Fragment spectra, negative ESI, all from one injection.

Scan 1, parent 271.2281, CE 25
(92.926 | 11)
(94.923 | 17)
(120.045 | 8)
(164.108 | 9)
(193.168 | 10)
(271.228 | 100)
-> Reads as inorganic or metal-containing ion. This scan alone may not settle the call. RT = 1222 s

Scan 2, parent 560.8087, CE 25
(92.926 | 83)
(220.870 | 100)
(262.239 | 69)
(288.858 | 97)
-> Reads as inorganic or metal-containing ion. RT = 1222 s

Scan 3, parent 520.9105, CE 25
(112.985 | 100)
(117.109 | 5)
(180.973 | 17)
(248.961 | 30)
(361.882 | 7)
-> Reads as inorganic or metal-containing ion. RT = 1223 s

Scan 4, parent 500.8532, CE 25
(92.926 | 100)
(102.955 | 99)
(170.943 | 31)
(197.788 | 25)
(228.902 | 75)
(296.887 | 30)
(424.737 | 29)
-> Reads as inorganic or metal-containing ion. RT = 1223 s

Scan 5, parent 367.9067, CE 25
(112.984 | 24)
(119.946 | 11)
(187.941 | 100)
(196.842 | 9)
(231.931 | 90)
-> Reads as inorganic or metal-containing ion. RT = 1223 s

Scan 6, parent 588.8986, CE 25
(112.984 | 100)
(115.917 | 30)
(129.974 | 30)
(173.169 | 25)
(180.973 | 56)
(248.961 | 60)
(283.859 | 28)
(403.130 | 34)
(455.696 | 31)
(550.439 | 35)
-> Reads as inorganic or metal-containing ion. RT = 1223 s

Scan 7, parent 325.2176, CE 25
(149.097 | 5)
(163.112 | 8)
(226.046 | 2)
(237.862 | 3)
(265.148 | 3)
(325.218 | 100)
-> Ion formula probably C22H29O2-. RT = 1224 s.
Assigned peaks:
149.097 C10H13O- (C12H16O lost)
163.112 C11H15O- (C11H14O lost)
325.218 precursor

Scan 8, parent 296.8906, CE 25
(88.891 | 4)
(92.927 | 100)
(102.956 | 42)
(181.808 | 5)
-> Reads as inorganic or metal-containing ion. RT = 1224 s

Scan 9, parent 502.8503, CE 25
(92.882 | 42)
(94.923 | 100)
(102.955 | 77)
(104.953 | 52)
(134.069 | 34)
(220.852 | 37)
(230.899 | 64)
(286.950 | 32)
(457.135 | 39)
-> Reads as inorganic or metal-containing ion. RT = 1225 s

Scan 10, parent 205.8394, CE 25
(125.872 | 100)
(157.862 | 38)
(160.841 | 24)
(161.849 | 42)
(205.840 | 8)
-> Reads as inorganic or metal-containing ion. RT = 1226 s

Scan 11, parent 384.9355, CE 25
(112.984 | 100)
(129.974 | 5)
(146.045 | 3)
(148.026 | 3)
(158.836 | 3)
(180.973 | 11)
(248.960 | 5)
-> Likely salt cluster ion: C6O6F9Na2-. RT = 1226 s

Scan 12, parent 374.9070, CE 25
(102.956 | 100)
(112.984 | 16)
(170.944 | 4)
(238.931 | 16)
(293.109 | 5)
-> Likely salt cluster ion: C5H5O10ClNa5-. This scan alone may not settle the call. RT = 1226 s

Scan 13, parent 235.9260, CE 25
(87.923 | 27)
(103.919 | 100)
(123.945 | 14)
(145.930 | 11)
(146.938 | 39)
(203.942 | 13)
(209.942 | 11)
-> Reads as inorganic or metal-containing ion. RT = 1226 s

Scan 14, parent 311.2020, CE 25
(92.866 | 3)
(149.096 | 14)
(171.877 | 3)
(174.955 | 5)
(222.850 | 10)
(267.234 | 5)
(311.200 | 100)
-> C21H27O2-; most likely C21H28O2 as [M-H]-. No structure assigned. RT = 1226 s

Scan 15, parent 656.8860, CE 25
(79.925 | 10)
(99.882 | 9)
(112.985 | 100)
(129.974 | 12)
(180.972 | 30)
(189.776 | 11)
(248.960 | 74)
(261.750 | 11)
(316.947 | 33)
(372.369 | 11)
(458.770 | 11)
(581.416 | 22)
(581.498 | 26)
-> Reads as inorganic or metal-containing ion. RT = 1227 s

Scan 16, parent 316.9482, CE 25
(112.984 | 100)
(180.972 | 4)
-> Reads as inorganic or metal-containing ion. RT = 1227 s

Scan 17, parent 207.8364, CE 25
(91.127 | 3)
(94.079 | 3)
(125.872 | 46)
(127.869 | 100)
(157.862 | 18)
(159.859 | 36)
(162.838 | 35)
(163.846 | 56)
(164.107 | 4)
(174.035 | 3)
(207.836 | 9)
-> Reads as inorganic or metal-containing ion. RT = 1227 s

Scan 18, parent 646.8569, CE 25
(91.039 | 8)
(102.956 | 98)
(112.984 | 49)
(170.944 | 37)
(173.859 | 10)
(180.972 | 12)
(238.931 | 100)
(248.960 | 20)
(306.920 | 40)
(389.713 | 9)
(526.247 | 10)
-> Reads as inorganic or metal-containing ion. RT = 1228 s

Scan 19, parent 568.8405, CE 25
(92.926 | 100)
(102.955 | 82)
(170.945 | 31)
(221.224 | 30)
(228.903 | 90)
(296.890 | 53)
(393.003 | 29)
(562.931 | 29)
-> Reads as inorganic or metal-containing ion. RT = 1228 s

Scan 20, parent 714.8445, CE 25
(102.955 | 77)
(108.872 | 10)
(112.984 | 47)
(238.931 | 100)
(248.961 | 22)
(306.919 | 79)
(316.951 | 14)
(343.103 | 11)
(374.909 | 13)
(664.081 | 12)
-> Likely salt cluster ion: C10H10O20ClNa10-. RT = 1228 s

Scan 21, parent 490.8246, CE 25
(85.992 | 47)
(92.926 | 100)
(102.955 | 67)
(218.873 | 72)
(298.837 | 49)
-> Reads as inorganic or metal-containing ion. RT = 1228 s

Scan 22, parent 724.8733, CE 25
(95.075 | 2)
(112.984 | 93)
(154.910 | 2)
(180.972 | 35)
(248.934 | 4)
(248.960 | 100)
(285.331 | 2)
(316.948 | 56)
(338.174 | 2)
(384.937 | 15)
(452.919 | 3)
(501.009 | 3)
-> Likely salt cluster ion: C11H7O18F6Na8-. RT = 1229 s

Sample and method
Organism: Homo sapiens
Instrument: Thermo Q Exactive Orbitrap
This injection: blank or medium control
Material: renal cancer cells
Genotype: control shRNA (shNC)
Extract: methanol-chloroform lipid extraction
Medium: DMEM with 10% fetal bovine serum
Method: negative ion mode
Strain: RCC4
Data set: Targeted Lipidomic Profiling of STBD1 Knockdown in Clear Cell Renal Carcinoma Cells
